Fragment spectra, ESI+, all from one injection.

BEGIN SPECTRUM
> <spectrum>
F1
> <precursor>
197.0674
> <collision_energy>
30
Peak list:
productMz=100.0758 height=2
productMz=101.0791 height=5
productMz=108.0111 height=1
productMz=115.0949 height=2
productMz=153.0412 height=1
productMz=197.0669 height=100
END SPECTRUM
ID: Composition C6H14NO4S+; not identified further. The selected precursor is its M+1 isotope peak. RT 401 s.

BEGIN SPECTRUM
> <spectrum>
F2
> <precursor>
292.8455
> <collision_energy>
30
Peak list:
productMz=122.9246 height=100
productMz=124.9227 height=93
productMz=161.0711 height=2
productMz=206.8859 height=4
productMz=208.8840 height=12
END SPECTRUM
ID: Likely inorganic or metal-containing ion. RT 406 s.

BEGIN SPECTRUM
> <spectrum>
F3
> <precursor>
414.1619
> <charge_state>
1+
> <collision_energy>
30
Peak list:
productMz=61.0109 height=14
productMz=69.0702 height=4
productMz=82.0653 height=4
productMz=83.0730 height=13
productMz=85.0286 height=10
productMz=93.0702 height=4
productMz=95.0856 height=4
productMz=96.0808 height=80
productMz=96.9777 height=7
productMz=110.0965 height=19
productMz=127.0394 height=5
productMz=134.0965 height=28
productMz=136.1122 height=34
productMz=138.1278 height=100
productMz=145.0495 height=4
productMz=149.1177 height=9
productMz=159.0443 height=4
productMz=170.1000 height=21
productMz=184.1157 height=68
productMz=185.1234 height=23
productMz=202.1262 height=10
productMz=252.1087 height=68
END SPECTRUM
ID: C16H32NO7S2+; most likely C16H31NO7S2 as [M+H]+. No structure assigned. Likely class: Organooxygen compounds. RT 399 s.
Peak assignments: 61.0109 C2H5S+ | 69.0702 C5H9+ | 82.0653 C5H8N+ | 85.0286 C4H5O2+ | 96.0808 C6H10N+ | 96.9777 CH5OS2+ | 110.0965 C7H12N+ | 127.0394 C6H7O3+ | 134.0965 C9H12N+ | 136.1122 C9H14N+ | 138.1278 C9H16N+ | 145.0495 C6H9O4+ | 149.1177 C7H17O3+ | 170.1000 C9H16NS+ | 184.1157 C10H18NS+ | 202.1262 C10H20NOS+ | 252.1087 C10H22NO2S2+ loss of C6H10O5
Chance of each structure for C16H31NO7S2 [M+H]+: CS(=O)CCCCCCCCC(=NO)SC1OC(CO)C(O)C(O)C1O, p=0.15 | not listed, p=0.85

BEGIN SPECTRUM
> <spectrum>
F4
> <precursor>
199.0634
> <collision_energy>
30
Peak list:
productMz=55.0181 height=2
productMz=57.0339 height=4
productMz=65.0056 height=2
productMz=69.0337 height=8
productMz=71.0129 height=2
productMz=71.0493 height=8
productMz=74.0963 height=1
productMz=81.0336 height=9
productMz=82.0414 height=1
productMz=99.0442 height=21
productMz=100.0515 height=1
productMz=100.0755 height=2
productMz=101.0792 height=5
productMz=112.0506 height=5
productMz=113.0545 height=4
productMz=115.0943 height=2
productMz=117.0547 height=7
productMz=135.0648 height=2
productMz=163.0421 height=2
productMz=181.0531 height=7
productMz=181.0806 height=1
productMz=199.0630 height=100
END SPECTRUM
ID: Best ion formula, uncertain: C6H15O5S+. RT 398 s.
Peak assignments: 55.0181 C3H3O+ loss of C3H12O4S | 57.0339 C3H5O+ loss of C3H10O4S | 65.0056 CH5OS+ loss of C5H10O4 | 69.0337 C4H5O+ loss of C2H10O4S | 71.0129 C3H3O2+ loss of C3H12O3S | 71.0493 C4H7O+ loss of C2H8O4S | 81.0336 C5H5O+ loss of CH10O4S | 99.0442 C5H7O2+ loss of CH8O3S | 117.0547 C5H9O3+ loss of CH6O2S | 135.0648 C5H11O4+ loss of CH4OS | 163.0421 C6H11O3S+ loss of 2 H2O | 181.0531 C6H13O4S+ loss of H2O | 199.0630 precursor
Chance of each structure for C6H14O5S [M+H]+: 5-methylsulfanyloxypentane-1,2,3,4-tetrol, CSOCC(O)C(O)C(O)CO, p=0.19 | CS(=O)CC(O)C(O)C(O)CO (in silico), p=0.11 | not listed, p=0.70

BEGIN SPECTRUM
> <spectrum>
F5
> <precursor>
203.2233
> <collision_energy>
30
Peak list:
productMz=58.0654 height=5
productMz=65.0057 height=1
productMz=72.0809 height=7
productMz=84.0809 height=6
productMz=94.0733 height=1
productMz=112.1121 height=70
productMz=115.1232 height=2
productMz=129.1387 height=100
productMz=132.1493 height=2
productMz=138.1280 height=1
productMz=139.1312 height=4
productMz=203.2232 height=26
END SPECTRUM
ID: C10H27N4+; most likely C10H26N4 as [M+H]+. No structure assigned. Likely class: Organonitrogen compounds. RT 401 s.
Peak assignments: 58.0654 C3H8N+ loss of C7H19N3 | 72.0809 C4H10N+ loss of C6H17N3 | 84.0809 C5H10N+ loss of C5H17N3 | 129.1387 C7H17N2+ loss of C3H10N2 | 203.2232 precursor
Chance of each structure for C10H26N4 [M+H]+: Spermine, NCCCNCCCCNCCCN, p=0.30 | not listed, p=0.70

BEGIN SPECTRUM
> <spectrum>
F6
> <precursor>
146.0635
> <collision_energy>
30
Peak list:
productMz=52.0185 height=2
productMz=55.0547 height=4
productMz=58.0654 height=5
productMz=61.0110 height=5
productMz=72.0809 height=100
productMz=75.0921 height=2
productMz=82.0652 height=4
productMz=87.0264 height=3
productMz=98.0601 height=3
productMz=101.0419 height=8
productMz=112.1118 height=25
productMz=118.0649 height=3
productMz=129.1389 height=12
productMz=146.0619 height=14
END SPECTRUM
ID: C6H12NOS+; most likely C6H11NOS as [M+H]+. No structure assigned. The spectrum may be mixed. RT 407 s.
Peak assignments: 55.0547 C4H7+ loss of C2H5NOS | 58.0654 C3H8N+ loss of C3H4OS | 61.0110 C2H5S+ loss of C4H7NO | 72.0809 C4H10N+ loss of C2H2OS | 101.0419 C5H9S+ loss of CH3NO | 146.0619 precursor
Chance of each structure for C6H11NOS [M+H]+: 2-propan-2-yl-1,3-thiazolidin-4-one, CC(C)C1NC(=O)CS1, p=0.07 | 6,6-dimethylthiomorpholin-3-one, CC1(C)CNC(=O)CS1, p=0.05 | 2-propyl-1,3-thiazolidin-4-one, CCCC1NC(=O)CS1, p=0.04 | not listed, p=0.84

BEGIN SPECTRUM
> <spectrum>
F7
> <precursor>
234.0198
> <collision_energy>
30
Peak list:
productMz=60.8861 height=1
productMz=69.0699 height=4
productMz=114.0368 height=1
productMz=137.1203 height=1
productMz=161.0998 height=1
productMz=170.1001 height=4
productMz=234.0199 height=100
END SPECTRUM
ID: Composition C6H13KNO4S+; not identified further. This ion alone may not settle the call. RT 402 s.

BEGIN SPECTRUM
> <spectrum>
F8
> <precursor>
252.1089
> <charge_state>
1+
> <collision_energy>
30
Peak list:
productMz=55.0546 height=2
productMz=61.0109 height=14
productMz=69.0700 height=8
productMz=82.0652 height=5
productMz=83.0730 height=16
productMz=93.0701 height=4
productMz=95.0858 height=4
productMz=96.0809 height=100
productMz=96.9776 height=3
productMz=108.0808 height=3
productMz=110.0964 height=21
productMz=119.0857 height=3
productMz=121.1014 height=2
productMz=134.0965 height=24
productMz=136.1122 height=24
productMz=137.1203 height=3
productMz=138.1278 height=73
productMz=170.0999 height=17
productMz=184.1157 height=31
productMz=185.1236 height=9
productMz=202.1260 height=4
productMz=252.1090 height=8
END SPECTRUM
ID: Best ion formula, uncertain: C10H22NO2S2+. This ion alone may not settle the call. RT 396 s.
Peak assignments: 61.0109 C2H5S+ loss of C8H17NO2S | 69.0700 C5H9+ loss of C5H13NO2S2 | 82.0652 C5H8N+ loss of C5H14O2S2 | 95.0858 C7H11+ loss of C3H11NO2S2 | 96.0809 C6H10N+ loss of C4H12O2S2 | 110.0964 C7H12N+ loss of C3H10O2S2 | 134.0965 C9H12N+ loss of CH10O2S2 | 136.1122 C9H14N+ loss of CH8O2S2 | 138.1278 C9H16N+ loss of CH6O2S2 | 170.0999 C9H16NS+ loss of CH6O2S | 184.1157 C10H18NS+ loss of H4O2S | 202.1260 C10H20NOS+ loss of H2OS | 252.1090 precursor

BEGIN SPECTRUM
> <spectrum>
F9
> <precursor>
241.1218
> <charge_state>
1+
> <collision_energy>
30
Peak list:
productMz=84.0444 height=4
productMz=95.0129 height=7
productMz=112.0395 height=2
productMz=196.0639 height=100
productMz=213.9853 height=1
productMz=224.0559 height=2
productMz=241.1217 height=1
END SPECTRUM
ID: Composition C8H21N2O4S+; not identified further. This scan alone may not settle the call. RT 400 s.
Peak assignments: 95.0129 C5H3O2+ loss of C3H18N2O2S | 196.0639 C6H14NO4S+ loss of C2H7N | 241.1217 precursor

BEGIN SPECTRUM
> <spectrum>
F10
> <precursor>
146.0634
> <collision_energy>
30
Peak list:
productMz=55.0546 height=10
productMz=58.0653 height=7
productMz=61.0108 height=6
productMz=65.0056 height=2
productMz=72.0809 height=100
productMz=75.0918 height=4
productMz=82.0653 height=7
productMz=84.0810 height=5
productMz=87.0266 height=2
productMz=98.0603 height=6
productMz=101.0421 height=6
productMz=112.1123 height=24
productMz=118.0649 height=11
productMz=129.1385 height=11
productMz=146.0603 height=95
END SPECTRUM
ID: Formula candidates: C6H12NOS+ 0.78. Under C6H12NOS+: fragments: 101.0421 C5H9S+, 98.0603 C5H8NO+, 84.0810 C5H10N+, 82.0653 C5H8N+, 72.0809 C4H10N+, 61.0108 C2H5S+, 58.0653 C3H8N+, 55.0546 C4H7+. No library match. The spectrum may be mixed. RT 403 s.

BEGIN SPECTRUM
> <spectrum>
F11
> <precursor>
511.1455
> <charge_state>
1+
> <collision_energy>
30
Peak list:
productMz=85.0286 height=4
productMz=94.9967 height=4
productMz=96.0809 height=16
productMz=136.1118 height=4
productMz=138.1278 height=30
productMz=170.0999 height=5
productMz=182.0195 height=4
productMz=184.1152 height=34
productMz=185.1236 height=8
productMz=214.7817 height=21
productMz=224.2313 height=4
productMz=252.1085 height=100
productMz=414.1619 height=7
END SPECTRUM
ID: [M+NH4]+ of C16H31NO10S3; best candidate, uncertain: (Methylsulfinyl)octyl glucosinolate, C[S+]([O-])CCCCCCCCC(=NOS(=O)(=O)O)SC1OC(CO)C(O)C(O)C1O. Likely class: Organooxygen compounds. RT 397 s.
Peak assignments: 85.0286 C4H5O2+ | 94.9967 CH3O5+ | 96.0809 C6H10N+ | 136.1118 C9H14N+ | 138.1278 C9H16N+ | 170.0999 C9H16NS+ | 184.1152 C10H18NS+ | 414.1619 C16H32NO7S2+ loss of H3NO3S
Chance of each structure for C16H31NO10S3 [M+NH4]+: (Methylsulfinyl)octyl glucosinolate, C[S+]([O-])CCCCCCCCC(=NOS(=O)(=O)O)SC1OC(CO)C(O)C(O)C1O, p=0.64 | not listed, p=0.36

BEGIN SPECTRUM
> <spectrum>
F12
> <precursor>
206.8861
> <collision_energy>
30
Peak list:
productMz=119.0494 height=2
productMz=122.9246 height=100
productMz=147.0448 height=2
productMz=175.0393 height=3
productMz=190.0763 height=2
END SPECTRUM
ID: Likely inorganic or metal-containing ion. RT 405 s.

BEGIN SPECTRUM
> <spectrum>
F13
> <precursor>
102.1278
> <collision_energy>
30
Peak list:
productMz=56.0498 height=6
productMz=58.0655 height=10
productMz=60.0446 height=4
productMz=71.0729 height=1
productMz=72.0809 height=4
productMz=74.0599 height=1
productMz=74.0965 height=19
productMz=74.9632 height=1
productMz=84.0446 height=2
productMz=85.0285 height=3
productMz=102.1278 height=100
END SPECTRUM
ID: C6H16N+; most likely C6H15N as [M+H]+. No structure assigned. Likely class: Organonitrogen compounds. RT 397 s.
Peak assignments: 58.0655 C3H8N+ loss of C3H8 | 72.0809 C4H10N+ loss of C2H6 | 74.0965 C4H12N+ loss of C2H4 | 102.1278 precursor
Chance of each structure for C6H15N [M+H]+: Triethylamine, CCN(CC)CC, p=0.42 | not listed, p=0.58

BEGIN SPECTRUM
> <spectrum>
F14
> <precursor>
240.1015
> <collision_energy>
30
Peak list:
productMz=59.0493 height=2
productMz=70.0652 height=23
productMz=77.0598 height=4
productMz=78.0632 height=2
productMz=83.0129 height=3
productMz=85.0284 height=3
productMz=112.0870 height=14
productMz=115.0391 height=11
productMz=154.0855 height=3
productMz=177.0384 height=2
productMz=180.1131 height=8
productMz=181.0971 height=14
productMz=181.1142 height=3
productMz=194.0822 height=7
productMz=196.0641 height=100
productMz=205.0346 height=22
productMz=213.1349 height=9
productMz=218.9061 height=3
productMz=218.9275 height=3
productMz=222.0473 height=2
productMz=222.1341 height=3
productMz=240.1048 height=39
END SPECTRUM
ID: Low-mass fragments fit 112.0870 C5H10N3+, 70.0652 C4H8N+. Often a marker: 70.0652 (proline immonium); isomers are possible. Formula candidates: C7H18N3O4S+ 0.21. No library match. RT 398 s.

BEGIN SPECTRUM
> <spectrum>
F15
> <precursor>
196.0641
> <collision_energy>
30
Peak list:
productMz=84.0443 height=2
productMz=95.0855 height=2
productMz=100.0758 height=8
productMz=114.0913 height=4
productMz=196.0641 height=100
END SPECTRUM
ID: [M+H]+ of C6H13NO4S; probably MES, O=S(=O)(O)CCN1CCOCC1 or a near isomer. Likely class: Oxazinanes. The spectrum may be mixed. RT 405 s.
Peak assignments: 84.0443 C4H6NO+ loss of C2H8O3S | 100.0758 C5H10NO+ loss of CH4O3S | 114.0913 C6H12NO+ loss of H2O3S | 196.0641 precursor
Chance of each structure for C6H13NO4S [M+H]+: MES, O=S(=O)(O)CCN1CCOCC1, p=0.47 | not listed, p=0.53

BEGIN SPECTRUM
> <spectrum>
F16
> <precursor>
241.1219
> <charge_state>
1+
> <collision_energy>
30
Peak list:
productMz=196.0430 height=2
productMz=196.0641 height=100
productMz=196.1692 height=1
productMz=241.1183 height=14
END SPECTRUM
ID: Composition C8H21N2O4S+; not identified further. This scan alone may not settle the call. RT 403 s.
Peak assignments: 196.0641 C6H14NO4S+ loss of C2H7N

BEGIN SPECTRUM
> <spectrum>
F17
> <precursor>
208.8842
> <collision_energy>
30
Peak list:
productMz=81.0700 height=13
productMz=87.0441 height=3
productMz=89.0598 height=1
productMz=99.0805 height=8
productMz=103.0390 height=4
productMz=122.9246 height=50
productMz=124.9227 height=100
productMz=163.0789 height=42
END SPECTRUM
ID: Likely inorganic or metal-containing ion. RT 406 s.

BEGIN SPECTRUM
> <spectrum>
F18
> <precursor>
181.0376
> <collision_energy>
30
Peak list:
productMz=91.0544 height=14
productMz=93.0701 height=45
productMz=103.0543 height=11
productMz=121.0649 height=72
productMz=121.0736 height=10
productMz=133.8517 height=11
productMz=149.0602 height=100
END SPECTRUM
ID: Composition C6H10KN2O2+; not identified further. This ion alone may not settle the call. Some main peaks are unassigned, so the spectrum may be mixed. RT 407 s.

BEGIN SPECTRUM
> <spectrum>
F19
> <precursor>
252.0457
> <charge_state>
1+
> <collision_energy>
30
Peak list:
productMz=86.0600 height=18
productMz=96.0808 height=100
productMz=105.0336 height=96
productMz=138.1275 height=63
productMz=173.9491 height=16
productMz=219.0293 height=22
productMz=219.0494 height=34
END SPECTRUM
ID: Formula: undetermined. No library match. RT 404 s.

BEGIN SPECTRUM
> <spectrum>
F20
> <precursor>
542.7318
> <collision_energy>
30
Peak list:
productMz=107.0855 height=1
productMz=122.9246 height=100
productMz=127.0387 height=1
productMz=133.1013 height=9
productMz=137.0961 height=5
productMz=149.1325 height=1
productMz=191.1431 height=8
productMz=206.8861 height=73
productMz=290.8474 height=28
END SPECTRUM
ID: Low-mass fragments fit 137.0961 C9H13O+, 133.1013 C10H13+. Formula: undetermined. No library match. RT 408 s.

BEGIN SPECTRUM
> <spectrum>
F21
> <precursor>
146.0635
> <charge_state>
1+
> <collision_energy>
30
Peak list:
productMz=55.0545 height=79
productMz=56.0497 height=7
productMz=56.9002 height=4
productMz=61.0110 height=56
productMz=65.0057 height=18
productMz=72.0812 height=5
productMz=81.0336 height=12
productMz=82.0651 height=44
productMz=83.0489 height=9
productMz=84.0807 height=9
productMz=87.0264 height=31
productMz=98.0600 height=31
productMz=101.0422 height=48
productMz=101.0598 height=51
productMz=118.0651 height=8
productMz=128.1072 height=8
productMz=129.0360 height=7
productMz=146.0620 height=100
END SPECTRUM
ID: Neutral losses: CH3NO to 101.0422, CH4S to 98.0600. Low-mass fragments fit 98.0600 C5H8NO+, 84.0807 C5H10N+, 83.0489 C5H7O+, 82.0651 C5H8N+, 72.0812 C4H10N+, 56.0497 C3H6N+, 55.0545 C4H7+. Formula: undetermined. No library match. RT 397 s.

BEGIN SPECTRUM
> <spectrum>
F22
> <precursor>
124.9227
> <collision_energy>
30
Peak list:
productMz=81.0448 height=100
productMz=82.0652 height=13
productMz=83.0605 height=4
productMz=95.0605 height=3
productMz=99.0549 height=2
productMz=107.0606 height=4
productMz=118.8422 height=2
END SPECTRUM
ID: Formula: undetermined. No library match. RT 405 s.

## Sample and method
Species: Arabidopsis thaliana
MS platform: Thermo Q Exactive HF hybrid Orbitrap
Method: HILIC amide, positive mode
Material: plant tissue
Project: Arabidopsis Nit1 knockout metabolomics
